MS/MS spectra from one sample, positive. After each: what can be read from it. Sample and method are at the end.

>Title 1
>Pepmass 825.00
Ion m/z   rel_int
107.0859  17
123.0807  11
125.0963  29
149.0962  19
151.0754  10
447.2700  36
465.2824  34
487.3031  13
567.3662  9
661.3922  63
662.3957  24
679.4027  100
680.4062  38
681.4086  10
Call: Reads as siloxane background ion. This scan alone may not settle the call. (p = 0.93). Retention time: 11.1 min.

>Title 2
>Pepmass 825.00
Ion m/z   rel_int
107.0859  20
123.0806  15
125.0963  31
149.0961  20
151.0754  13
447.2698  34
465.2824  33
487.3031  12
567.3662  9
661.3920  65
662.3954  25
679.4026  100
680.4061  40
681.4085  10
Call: Reads as siloxane background ion. This scan alone may not settle the call. (p = 0.93). Retention time: 11.1 min.

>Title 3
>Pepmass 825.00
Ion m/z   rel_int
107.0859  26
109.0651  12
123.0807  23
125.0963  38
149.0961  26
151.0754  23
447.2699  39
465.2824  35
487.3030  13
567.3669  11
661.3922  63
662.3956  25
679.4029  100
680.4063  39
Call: Reads as siloxane background ion. This scan alone may not settle the call. (p = 0.93). Retention time: 11.1 min.

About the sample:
Instrument: Q Exactive HF
Preparation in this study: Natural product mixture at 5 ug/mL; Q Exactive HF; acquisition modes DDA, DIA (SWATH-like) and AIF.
Sample metadata: dose: 5 ug/mL; run type: standard; method: all-ion fragmentation (AIF), Q Exactive HF; material: mixture of natural product standards
Project: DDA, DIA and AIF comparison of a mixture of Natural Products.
